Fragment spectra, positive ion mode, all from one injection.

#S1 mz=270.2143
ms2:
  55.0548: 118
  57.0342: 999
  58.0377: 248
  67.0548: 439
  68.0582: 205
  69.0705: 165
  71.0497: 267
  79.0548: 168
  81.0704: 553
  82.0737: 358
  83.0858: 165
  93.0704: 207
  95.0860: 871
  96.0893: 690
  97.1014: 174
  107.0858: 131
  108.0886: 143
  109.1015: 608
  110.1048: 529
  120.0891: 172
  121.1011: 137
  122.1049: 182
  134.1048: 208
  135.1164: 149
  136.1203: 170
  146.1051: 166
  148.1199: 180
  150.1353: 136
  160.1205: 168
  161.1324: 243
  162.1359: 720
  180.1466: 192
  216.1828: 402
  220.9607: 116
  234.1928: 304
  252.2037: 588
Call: Neutral losses: H2O to 252.2037, 2 H2O to 234.1928, 3 H2O to 216.1828. By mass alone: 55.0548 C4H7+. No formula scored well. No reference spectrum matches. RT 11.3 min.

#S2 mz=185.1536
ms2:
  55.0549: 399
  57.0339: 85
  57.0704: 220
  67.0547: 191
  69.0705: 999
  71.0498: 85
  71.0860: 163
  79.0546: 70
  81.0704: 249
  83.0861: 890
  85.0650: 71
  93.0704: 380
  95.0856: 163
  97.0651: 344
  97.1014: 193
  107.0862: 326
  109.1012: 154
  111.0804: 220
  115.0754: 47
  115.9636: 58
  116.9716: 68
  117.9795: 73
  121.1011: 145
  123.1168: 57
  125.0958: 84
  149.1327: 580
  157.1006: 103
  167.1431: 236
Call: Likely delta-Undecalactone, CCCCCCC1CCCC(=O)O1 or a close isomer (C11H20O2, [M+H]+). RT 11.3 min.
Candidates, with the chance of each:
- 0.31 delta-Undecalactone, CCCCCCC1CCCC(=O)O1 as [M+H]+
- 0.06 11-hydroxyundecanoic acid, O=C(O)CCCCCCCCCCO as [M+H-H2O]+
- 0.04 CCCCCCC1(C)CCC(=O)O1 as [M+H]+
- 0.59 other
Peaks:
- 167.1431 C11H19O+ loss of H2O
- 149.1327 C11H17+ loss of 2 H2O
- 125.0958 C8H13O+ loss of C3H8O
- 123.1168 C9H15+ loss of C2H6O2
- 121.1011 C9H13+ loss of C2H8O2
- 115.0754 C6H11O2+ loss of C5H10
- 111.0804 C7H11O+ loss of C4H10O
- 109.1012 C8H13+ loss of C3H8O2
- 107.0862 C8H11+ loss of C3H10O2
- 97.1014 C7H13+ loss of C4H8O2
- 97.0651 C6H9O+ loss of C5H12O
- 95.0856 C7H11+ loss of C4H10O2
- 93.0704 C7H9+ loss of C4H12O2
- 85.0650 C5H9O+
- 83.0861 C6H11+
- 81.0704 C6H9+
- 79.0546 C6H7+
- 71.0860 C5H11+
- 71.0498 C4H7O+
- 69.0705 C5H9+
- 67.0547 C5H7+
- 57.0704 C4H9+
- 57.0339 C3H5O+
- 55.0549 C4H7+

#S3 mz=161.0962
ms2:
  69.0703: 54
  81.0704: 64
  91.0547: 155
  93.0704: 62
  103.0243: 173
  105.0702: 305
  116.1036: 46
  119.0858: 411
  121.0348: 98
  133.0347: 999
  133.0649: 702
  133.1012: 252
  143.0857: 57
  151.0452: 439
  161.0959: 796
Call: Composition C11H13O+; not identified further. RT 11.4 min.
Candidates, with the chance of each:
- 0.32 Ethyl 3-phenylpropionate, CCOC(=O)CCc1ccccc1 as [M+H-H2O]+
- 0.04 3-(4-ethylphenyl)propanoic Acid, CCc1ccc(CCC(=O)O)cc1 as [M+H-H2O]+
- 0.04 1-(4-ethylphenyl)prop-2-en-1-one, C=CC(=O)c1ccc(CC)cc1 as [M+H]+
- 0.60 other
Peaks:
- 161.0959 C11H13O+ (precursor)
- 143.0857 C11H11+ loss of H2O
- 133.1012 C10H13+ loss of CO
- 133.0649 C9H9O+ loss of C2H4
- 119.0858 C9H11+ loss of C2H2O
- 105.0702 C8H9+ loss of C3H4O
- 93.0704 C7H9+ loss of C4H4O
- 91.0547 C7H7+ loss of C4H6O
- 81.0704 C6H9+ loss of C5H4O
- 69.0703 C5H9+ loss of C6H4O

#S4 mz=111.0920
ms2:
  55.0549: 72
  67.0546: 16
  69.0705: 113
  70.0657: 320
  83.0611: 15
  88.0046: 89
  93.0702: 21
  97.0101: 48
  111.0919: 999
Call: Best ion formula, uncertain: C6H11N2+. RT 11.5 min.
Peaks:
- 111.0919 C6H11N2+ (precursor)
- 83.0611 C4H7N2+ loss of C2H4
- 70.0657 C4H8N+ loss of C2H3N
- 69.0705 C5H9+ loss of CH2N2
- 67.0546 C5H7+ loss of CH4N2
- 55.0549 C4H7+ loss of C2H4N2

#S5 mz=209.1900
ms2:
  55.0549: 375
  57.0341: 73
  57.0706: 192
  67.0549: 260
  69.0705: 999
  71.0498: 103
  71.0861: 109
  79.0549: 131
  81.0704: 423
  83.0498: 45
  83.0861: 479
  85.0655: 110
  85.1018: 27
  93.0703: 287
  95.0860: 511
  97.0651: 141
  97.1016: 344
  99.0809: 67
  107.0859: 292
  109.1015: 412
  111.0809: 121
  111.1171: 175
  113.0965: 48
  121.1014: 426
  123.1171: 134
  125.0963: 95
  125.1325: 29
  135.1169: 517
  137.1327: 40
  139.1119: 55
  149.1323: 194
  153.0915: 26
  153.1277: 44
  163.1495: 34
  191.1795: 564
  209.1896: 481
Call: Likely formula C14H26O2 ([M+H-H2O]+, ion C14H25O+). RT 11.5 min.
Peaks:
- 209.1896 C14H25O+ (precursor)
- 191.1795 C14H23+ loss of H2O
- 153.1277 C10H17O+ loss of C4H8
- 149.1323 C11H17+ loss of C3H8O
- 139.1119 C9H15O+ loss of C5H10
- 135.1169 C10H15+ loss of C4H10O
- 125.0963 C8H13O+ loss of C6H12
- 123.1171 C9H15+ loss of C5H10O
- 121.1014 C9H13+ loss of C5H12O
- 113.0965 C7H13O+ loss of C7H12
- 111.1171 C8H15+ loss of C6H10O
- 111.0809 C7H11O+ loss of C7H14
- 109.1015 C8H13+
- 107.0859 C8H11+
- 99.0809 C6H11O+
- 97.1016 C7H13+
- 97.0651 C6H9O+
- 95.0860 C7H11+
- 93.0703 C7H9+
- 85.0655 C5H9O+
- 83.0861 C6H11+
- 83.0498 C5H7O+
- 81.0704 C6H9+
- 79.0549 C6H7+
- 71.0861 C5H11+
- 71.0498 C4H7O+
- 69.0705 C5H9+
- 67.0549 C5H7+
- 57.0706 C4H9+
- 57.0341 C3H5O+
- 55.0549 C4H7+

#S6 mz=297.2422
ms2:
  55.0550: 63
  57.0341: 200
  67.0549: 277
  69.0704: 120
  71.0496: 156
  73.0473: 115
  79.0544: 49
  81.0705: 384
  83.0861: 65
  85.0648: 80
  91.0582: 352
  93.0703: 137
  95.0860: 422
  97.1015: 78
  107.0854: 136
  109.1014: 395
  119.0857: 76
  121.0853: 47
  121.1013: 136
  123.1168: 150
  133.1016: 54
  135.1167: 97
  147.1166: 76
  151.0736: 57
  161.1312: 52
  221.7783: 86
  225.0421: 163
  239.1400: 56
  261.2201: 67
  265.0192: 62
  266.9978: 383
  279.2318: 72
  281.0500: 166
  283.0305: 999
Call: Composition C18H33O3+; not identified further. RT 11.7 min.
Peaks:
- 279.2318 C18H31O2+ loss of H2O
- 147.1166 C11H15+
- 135.1167 C10H15+
- 133.1016 C10H13+
- 123.1168 C9H15+
- 121.1013 C9H13+
- 121.0853 C5H13O3+
- 119.0857 C9H11+
- 109.1014 C8H13+
- 107.0854 C8H11+
- 97.1015 C7H13+
- 95.0860 C7H11+
- 93.0703 C7H9+
- 85.0648 C5H9O+
- 83.0861 C6H11+
- 81.0705 C6H9+
- 79.0544 C6H7+
- 71.0496 C4H7O+
- 69.0704 C5H9+
- 67.0549 C5H7+
- 57.0341 C3H5O+
- 55.0550 C4H7+

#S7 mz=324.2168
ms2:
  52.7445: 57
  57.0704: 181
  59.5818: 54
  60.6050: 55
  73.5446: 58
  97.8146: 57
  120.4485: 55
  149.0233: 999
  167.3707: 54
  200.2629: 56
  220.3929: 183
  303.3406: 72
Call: Composition C18H30NO4+; not identified further. RT 11.7 min.
Peaks:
- 149.0233 C8H5O3+
- 57.0704 C4H9+

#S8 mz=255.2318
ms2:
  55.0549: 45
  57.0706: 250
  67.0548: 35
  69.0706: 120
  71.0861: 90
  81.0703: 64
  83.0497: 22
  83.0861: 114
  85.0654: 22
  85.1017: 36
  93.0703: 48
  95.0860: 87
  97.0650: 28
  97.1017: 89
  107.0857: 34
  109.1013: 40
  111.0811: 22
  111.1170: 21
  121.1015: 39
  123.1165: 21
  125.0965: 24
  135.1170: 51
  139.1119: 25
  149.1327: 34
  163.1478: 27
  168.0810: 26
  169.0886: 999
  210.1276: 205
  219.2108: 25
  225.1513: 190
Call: Composition C16H31O2+; not identified further. Some main peaks are unassigned, so the spectrum may be mixed. RT 11.8 min.

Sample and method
Organism: Synechococcus elongatus
MS platform: Q Exactive HF
Preparation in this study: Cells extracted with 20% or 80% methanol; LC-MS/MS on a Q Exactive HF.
Strain: PCC 7942
Extract: 20% methanol
Genotype: wild type
Study: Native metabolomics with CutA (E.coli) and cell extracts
